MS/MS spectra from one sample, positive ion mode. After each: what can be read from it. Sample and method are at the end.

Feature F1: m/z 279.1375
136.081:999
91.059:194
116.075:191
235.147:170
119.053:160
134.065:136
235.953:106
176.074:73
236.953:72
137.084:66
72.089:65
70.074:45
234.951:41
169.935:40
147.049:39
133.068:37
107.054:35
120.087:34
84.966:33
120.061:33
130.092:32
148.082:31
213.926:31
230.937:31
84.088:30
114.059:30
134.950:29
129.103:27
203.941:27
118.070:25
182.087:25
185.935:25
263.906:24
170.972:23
Ion formula probably C14H19N2O4+. This scan alone may not settle the call. Much of the strong signal is not assigned to this ion. Eluted at 1.7 min.

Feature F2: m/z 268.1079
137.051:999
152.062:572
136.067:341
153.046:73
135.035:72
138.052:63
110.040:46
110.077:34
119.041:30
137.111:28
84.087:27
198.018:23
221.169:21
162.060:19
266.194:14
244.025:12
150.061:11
Ion formula probably C10H14N5O4+. This scan alone may not settle the call. Much of the strong signal is not assigned to this ion. Eluted at 0.7 min.

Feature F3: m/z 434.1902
137.050:999
434.191:520 C17H32N5O4S2+ precursor
169.101:242 C13H13+
201.074:188 C13H13S+
392.181:105 C15H30N5O3S2+ (loss of C2H2O)
323.159:92
127.091:77
152.061:75
138.053:65
257.201:52
183.118:47 C14H15+
272.146:47 C12H22N3O2S+
416.179:46 C17H30N5O3S2+ (loss of H2O)
159.065:45
289.172:44 C12H25N4O2S+
306.132:44 C12H24N3O2S2+
166.091:38
374.168:36
162.059:36
375.169:35
120.086:31
235.059:31
266.104:27
240.177:27
417.165:26
304.114:25
269.091:23
151.090:23
202.076:22
112.119:22
165.058:21
215.090:20
393.180:20
72.086:19
116.076:18
218.100:17
Likely formula C17H31N5O4S2 ([M+H]+, ion C17H32N5O4S2+). This scan alone may not settle the call. (p = 0.76). Eluted at 0.8 min.

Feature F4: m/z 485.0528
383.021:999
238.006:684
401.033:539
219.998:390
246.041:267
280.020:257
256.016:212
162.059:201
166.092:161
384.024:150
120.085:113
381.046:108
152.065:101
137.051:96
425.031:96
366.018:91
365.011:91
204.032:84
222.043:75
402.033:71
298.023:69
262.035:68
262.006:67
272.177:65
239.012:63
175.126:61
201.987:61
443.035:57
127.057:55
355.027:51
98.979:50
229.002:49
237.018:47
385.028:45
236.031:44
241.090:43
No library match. Tentative formulas, best first: C18H17N2O12S+ 0.09. Eluted at 0.9 min.

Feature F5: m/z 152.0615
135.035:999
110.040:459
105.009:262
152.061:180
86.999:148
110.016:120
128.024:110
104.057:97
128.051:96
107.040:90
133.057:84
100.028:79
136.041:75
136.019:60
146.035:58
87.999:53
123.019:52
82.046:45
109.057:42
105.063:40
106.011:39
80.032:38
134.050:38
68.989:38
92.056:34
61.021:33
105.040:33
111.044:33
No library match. No formula scored well. Precursor loses NH3 to 135.035, C3H6 to 110.016. Eluted at 0.7 min.

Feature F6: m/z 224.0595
162.060:999 C6H12NO2S+ (loss of CH2O3)
134.065:206 C5H12NOS+ (loss of C2H2O4)
144.050:186 C6H10NOS+ (loss of CH4O4)
116.054:108 C5H10NS+
164.039:79 C5H10NO3S+ (loss of C2H4O2)
163.063:67
106.070:32
107.055:21
136.044:19
209.131:19
89.045:19
84.088:18
145.054:17
117.062:17
133.057:16
138.061:11
117.038:10
91.060:10
Ion formula probably C7H14NO5S+. Another ion of the same compound would help confirm this. (p = 0.68). Eluted at 0.7 min.

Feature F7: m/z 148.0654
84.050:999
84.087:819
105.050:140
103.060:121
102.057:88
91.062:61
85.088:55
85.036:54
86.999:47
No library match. No formula scored well. Precursor loses CH2O2 + H2O to 84.050. Eluted at 0.7 min.

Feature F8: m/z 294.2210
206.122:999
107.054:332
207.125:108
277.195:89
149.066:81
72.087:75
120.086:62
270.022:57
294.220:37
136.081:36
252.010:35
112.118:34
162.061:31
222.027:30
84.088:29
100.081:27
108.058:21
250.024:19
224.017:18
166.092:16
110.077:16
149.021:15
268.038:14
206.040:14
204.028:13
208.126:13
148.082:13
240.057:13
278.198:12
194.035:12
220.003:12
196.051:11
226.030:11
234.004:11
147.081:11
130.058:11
Ion formula probably C16H28N3O2+. This scan alone may not settle the call. Much of the strong signal is not assigned to this ion. Eluted at 0.9 min.

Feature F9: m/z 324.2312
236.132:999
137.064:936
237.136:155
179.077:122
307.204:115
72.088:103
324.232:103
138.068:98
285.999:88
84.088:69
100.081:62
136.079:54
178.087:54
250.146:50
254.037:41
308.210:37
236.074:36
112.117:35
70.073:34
Likely formula C17H29N3O3 ([M+H]+, ion C17H30N3O3+). Much of the strong signal is not assigned to this ion. Eluted at 1.5 min.

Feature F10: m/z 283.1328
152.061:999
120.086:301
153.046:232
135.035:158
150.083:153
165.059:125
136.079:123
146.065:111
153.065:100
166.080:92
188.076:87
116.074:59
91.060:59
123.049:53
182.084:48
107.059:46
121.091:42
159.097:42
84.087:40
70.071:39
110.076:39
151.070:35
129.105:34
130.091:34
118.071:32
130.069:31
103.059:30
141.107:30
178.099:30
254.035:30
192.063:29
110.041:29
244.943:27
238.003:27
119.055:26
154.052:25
Ion formula probably C13H19N2O5+. Eluted at 0.9 min.

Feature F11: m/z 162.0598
116.055:999 C5H10NS+ (loss of CH2O2)
134.065:693 C5H12NOS+ (loss of CO)
120.086:679
103.060:562 C5H11S+ (loss of CHNO2)
162.060:510 C6H12NO2S+ precursor
144.051:460
89.045:421
107.056:385
105.050:248
133.057:247
106.070:231 C4H12NS+ (loss of C2O2)
79.060:173
77.045:133
104.055:115 C4H10NS+ (loss of C2H2O2)
91.060:114
132.049:105 C5H10NOS+ (loss of CH2O)
117.060:102
109.028:80
95.055:59
160.041:53
135.070:50
117.039:48 C5H9OS+ (loss of CH3NO)
115.049:45
118.070:44 C5H12NS+ (loss of CO2)
159.075:43
158.065:40
100.020:39
122.026:39
119.078:38
160.081:36
78.053:33
119.056:33
90.046:27
154.050:25
108.054:25
93.076:25
Likely formula C6H11NO2S ([M+H]+, ion C6H12NO2S+). This scan alone may not settle the call. (p = 0.77). Eluted at 0.9 min.

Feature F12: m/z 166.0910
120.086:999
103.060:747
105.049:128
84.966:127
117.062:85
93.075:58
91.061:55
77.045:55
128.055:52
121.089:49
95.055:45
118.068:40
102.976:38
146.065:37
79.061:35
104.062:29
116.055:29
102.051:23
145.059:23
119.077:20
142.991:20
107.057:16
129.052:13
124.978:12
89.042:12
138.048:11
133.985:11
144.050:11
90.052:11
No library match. Tentative formulas, best first: C6H16NO2S+ 0.59. The first would be C6H15NO2S as [M+H]+. If C6H16NO2S+: main product ions: 120.086 C5H14NS+, 118.068 C5H12NS+, 103.060 C5H11S+. Precursor loses CH2O2 to 120.086. Eluted at 1.3 min.

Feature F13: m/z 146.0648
128.054:999 C6H10NS+ (loss of H2O)
91.059:405 C4H11S+ (loss of C2HNO)
129.051:338
105.050:262
146.064:249 C6H12NOS+ precursor
117.062:211
133.985:108
77.046:99
118.070:95 C5H12NS+ (loss of CO)
116.055:65 C5H10NS+ (loss of CH2O)
107.057:61
95.053:56
103.060:55
130.048:46
142.987:45
72.087:40
Likely formula C6H11NOS ([M+H]+, ion C6H12NOS+). This scan alone may not settle the call. (p = 0.80). Eluted at 1.4 min.

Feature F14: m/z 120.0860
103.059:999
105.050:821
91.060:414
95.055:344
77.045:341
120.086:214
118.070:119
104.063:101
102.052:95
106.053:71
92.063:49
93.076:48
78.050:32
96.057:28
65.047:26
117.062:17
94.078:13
Ion formula probably C5H14NS+. This spectrum alone may not be enough to confirm it. Much of the strong signal is not assigned to this ion. Eluted at 0.9 min.

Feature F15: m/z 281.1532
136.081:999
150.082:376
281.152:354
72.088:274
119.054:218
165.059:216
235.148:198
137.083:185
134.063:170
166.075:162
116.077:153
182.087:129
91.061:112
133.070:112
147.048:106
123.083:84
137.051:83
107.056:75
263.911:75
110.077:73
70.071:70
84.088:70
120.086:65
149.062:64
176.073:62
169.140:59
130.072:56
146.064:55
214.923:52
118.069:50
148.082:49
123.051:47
Ion formula probably C14H21N2O4+. Much of the strong signal is not assigned to this ion. Eluted at 1.6 min.

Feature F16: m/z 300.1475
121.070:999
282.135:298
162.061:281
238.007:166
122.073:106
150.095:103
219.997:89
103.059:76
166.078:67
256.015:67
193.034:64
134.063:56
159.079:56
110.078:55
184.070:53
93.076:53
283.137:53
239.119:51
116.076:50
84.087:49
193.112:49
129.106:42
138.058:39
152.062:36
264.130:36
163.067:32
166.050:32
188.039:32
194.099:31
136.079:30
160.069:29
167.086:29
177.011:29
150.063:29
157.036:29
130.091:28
Ion formula probably C14H22NO6+. This scan alone may not settle the call. Eluted at 0.7 min.

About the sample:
Organism or sample type: Mus musculus
Mass spectrometer: impact
Method: LC-MS C18 positive ESI, maXis Impact
Material: feces
Extract: 50% methanol
Health: healthy
Time: day 17 post-infection
Infection phase: post
Latitude and longitude as deposited: 32.84 N, 117.26 W
Treatment: uninfected control
